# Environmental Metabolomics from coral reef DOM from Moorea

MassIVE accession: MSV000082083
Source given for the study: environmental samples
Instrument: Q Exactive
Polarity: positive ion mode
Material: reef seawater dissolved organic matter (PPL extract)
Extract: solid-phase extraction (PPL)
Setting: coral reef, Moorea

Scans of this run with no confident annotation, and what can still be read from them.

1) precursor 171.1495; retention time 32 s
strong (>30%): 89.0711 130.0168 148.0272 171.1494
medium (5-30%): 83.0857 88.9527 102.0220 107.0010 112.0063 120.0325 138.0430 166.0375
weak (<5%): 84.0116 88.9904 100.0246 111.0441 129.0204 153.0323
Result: Small ions: 89.0711 C3H9N2O+, 83.0857 C6H11+.

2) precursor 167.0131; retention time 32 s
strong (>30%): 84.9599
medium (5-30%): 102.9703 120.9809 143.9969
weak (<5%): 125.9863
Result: Likely inorganic or metal-containing ion. Estimated probability 0.80.

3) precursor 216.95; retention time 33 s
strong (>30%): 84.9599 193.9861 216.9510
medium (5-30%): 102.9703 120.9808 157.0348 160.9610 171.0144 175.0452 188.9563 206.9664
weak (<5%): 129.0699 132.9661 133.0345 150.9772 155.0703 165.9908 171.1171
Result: Likely inorganic or metal-containing ion. This scan alone may not settle the call. Estimated probability 0.75.

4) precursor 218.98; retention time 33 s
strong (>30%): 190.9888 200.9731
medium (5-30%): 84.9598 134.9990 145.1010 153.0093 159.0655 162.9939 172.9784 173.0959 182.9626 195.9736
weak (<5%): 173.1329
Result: Unassigned.

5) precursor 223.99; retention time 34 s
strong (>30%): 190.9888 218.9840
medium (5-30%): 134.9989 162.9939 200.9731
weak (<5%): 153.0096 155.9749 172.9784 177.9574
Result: Likely metal adduct ion. Estimated probability 0.58.

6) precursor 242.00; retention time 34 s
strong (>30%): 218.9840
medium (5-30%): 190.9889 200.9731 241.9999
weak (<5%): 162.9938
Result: Likely inorganic or metal-containing ion. Estimated probability 0.80.

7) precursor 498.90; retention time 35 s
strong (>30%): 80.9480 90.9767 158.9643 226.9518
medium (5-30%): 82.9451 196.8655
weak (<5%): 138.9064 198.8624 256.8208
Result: Likely inorganic or metal-containing ion. Estimated probability 0.80.

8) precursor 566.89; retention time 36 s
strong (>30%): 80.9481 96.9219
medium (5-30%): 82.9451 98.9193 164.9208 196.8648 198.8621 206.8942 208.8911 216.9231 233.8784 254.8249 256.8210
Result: Likely inorganic or metal-containing ion. Estimated probability 0.80.

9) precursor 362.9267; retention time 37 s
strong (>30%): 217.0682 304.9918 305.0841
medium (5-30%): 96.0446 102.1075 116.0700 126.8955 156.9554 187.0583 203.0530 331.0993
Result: Likely inorganic or metal-containing ion. This scan alone may not settle the call. Estimated probability 0.78.

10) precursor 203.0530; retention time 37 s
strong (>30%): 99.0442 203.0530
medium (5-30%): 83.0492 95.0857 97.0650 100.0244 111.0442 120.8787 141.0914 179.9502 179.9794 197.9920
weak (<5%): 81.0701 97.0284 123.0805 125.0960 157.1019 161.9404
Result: Unassigned.

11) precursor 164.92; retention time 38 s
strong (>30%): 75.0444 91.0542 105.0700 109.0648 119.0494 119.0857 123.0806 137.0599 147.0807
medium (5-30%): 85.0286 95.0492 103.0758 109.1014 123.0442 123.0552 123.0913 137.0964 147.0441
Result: No confident match or formula.

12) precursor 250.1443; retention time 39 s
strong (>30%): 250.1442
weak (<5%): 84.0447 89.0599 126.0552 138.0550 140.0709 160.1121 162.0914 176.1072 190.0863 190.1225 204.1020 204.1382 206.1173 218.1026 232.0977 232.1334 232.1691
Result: Small ions: 160.1121 C11H14N+, 140.0709 C7H10NO2+, 138.0550 C7H8NO2+, 126.0552 C6H8NO2+, 89.0599 C4H9O2+, 84.0447 C4H6NO+. Possible markers: 89.0599 (polyethylene glycol unit), 84.0447 (glutamate or glutamine fragment).

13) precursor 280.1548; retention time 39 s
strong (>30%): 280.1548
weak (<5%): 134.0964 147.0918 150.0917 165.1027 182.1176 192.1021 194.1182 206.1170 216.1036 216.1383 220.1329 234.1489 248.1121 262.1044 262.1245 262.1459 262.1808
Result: Small ions: 150.0917 C9H12NO+, 147.0918 C9H11N2+, 134.0964 C9H12N+.

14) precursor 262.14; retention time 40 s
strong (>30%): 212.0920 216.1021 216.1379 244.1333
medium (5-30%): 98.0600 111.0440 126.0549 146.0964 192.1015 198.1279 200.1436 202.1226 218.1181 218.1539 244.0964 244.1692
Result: Small ions: 126.0549 C6H8NO2+, 111.0440 C6H7O2+, 98.0600 C5H8NO+.

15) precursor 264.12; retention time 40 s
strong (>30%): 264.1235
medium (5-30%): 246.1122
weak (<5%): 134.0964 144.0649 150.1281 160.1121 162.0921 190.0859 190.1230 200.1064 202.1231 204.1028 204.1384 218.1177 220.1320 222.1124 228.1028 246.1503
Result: Small ions: 150.1281 C10H16N+, 134.0964 C9H12N+.

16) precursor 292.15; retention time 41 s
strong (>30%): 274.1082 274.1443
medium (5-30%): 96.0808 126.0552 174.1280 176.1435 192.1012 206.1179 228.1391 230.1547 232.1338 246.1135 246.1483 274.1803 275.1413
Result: Small ions: 174.1280 C12H16N+, 126.0552 C6H8NO2+, 96.0808 C6H10N+.

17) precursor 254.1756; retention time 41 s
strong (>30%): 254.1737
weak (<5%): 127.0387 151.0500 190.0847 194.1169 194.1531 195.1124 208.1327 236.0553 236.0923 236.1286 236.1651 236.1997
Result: Small ions: 127.0387 C6H7O3+.

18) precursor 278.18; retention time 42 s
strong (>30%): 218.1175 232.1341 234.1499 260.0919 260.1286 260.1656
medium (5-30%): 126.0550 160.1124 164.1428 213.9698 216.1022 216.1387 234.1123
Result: No annotation.

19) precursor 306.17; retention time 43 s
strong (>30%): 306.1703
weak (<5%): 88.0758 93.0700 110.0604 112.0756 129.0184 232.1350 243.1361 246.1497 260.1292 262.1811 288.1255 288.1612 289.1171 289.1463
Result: Small ions: 129.0184 C5H5O4+, 112.0756 C6H10NO+, 110.0604 C6H8NO+, 93.0700 C7H9+, 88.0758 C4H10NO+.

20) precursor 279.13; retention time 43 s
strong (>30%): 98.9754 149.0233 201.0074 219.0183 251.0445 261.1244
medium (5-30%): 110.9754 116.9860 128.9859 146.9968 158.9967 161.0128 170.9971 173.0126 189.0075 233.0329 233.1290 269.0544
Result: No annotation.

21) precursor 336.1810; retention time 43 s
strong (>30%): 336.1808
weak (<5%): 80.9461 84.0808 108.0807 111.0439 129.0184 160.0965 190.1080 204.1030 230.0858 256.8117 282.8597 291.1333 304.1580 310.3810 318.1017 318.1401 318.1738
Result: Small ions: 129.0184 C5H5O4+, 111.0439 C6H7O2+, 108.0807 C7H10N+, 84.0808 C5H10N+. Possible markers: 84.0808 (lysine or pipecolate immonium).

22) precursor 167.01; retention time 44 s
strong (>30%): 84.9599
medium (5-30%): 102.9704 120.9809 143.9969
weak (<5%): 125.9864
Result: Reads as calcium adduct ion (CaC3H8N2O2Na+). Estimated probability 0.86.

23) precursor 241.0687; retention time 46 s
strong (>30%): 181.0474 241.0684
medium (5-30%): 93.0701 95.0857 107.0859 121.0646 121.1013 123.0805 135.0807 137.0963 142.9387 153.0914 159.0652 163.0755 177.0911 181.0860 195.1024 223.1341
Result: Small ions: 159.0652 C7H11O4+, 121.0646 C8H9O+.

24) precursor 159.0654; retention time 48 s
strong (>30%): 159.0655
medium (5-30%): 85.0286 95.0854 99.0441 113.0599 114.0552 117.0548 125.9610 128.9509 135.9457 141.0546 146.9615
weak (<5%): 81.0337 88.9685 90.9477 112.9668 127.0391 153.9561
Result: Small ions: 141.0546 C7H9O3+, 127.0391 C6H7O3+, 117.0548 C5H9O3+, 114.0552 C5H8NO2+, 113.0599 C6H9O2+, 99.0441 C5H7O2+, 85.0286 C4H5O2+, 81.0337 C5H5O+.

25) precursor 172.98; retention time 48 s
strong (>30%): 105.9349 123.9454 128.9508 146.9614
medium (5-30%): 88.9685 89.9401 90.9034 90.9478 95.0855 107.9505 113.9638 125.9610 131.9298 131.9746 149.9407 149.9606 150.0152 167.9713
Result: Likely inorganic or metal-containing ion. Estimated probability 0.80.
